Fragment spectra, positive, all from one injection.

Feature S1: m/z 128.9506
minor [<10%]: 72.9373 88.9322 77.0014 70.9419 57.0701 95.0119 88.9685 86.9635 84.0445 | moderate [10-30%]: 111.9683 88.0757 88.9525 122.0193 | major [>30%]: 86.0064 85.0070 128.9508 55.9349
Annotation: Reads as inorganic or metal-containing ion. A better scan would help confirm this. Retention time: 409 s.

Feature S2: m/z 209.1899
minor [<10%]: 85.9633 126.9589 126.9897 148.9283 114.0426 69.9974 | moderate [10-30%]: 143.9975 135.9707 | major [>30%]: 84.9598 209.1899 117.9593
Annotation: Best ion formula, uncertain: C14H25O+. A better scan would help confirm this. Some main peaks are unassigned, so the spectrum may be mixed. Retention time: 413 s.

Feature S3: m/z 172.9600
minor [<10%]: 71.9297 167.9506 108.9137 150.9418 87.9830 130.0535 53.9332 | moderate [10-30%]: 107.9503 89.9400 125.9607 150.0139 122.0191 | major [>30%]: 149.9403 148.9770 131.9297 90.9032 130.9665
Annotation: Reads as inorganic or metal-containing ion. Retention time: 417 s.

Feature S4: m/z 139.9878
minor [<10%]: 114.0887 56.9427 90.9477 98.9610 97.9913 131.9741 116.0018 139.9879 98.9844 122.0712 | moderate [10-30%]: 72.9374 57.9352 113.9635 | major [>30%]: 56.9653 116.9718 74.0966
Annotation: Reads as inorganic or metal-containing ion. Retention time: 418 s.

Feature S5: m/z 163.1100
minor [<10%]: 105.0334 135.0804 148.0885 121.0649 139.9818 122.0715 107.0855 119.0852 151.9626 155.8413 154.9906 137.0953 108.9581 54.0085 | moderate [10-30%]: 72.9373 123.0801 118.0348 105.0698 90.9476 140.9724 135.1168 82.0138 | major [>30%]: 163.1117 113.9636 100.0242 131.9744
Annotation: Formula: undetermined. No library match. Retention time: 418 s.

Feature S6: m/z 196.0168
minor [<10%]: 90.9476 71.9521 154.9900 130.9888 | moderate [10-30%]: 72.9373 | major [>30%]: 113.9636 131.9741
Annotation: Reads as inorganic or metal-containing ion. Retention time: 419 s.

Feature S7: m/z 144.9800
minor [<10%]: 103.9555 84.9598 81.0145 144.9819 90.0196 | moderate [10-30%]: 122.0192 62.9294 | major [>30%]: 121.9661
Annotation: Reads as inorganic or metal-containing ion. Retention time: 420 s.

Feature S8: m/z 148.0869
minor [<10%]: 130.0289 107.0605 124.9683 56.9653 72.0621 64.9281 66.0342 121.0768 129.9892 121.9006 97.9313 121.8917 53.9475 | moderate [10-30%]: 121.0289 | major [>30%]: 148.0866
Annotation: Best ion formula, uncertain: C8H10N3+. Retention time: 421 s.

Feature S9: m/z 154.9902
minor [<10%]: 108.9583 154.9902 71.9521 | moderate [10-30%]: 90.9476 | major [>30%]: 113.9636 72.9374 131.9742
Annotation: Reads as inorganic or metal-containing ion. Retention time: 423 s.

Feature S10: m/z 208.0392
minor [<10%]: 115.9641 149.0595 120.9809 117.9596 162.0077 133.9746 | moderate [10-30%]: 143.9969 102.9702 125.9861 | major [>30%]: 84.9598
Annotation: Likely calcium adduct ion: CaC7H10N3O2+. Retention time: 423 s.

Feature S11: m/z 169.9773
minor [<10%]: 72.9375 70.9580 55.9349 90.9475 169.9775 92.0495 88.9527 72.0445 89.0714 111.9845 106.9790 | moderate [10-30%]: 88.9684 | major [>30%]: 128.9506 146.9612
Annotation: Reads as inorganic or metal-containing ion. Retention time: 424 s.

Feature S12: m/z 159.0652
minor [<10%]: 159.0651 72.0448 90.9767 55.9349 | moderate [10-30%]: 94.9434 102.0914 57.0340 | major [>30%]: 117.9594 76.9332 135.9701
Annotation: Reads as inorganic or metal-containing ion. Retention time: 426 s.

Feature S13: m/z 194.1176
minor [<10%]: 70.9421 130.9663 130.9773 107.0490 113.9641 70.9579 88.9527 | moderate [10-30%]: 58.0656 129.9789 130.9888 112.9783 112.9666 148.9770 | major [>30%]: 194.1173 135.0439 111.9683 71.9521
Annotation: [M]+ of C11H16NO2; best candidate, uncertain: (4-carboxyphenyl)methyl-trimethylazanium, C[N+](C)(C)Cc1ccc(C(=O)O)cc1. Retention time: 427 s.

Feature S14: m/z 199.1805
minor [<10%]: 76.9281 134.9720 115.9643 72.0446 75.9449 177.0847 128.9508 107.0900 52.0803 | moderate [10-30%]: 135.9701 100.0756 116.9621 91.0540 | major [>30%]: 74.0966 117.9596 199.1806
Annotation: Likely formula C11H22N2O ([M+H]+, ion C11H23N2O+). Retention time: 427 s.
Ranked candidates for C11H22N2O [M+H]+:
  0.30 3-cyclohexyl-1,1-diethylurea, CCN(CC)C(=O)NC1CCCCC1
  0.70 none of these
Annotated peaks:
  72.0446 C3H6NO+
  74.0966 C4H12N+
  91.0540 C7H7+
  100.0756 C5H10NO+ (loss of C6H13N)
  199.1806 C11H23N2O+ precursor

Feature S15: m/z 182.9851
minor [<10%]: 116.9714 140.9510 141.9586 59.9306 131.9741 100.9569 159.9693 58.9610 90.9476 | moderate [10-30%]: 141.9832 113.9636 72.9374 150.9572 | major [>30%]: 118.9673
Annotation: Reads as inorganic or metal-containing ion. Retention time: 428 s.

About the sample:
MS platform: Q Exactive
Run type: blank
Method: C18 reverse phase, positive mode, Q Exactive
Title: ONR Primary - Stool
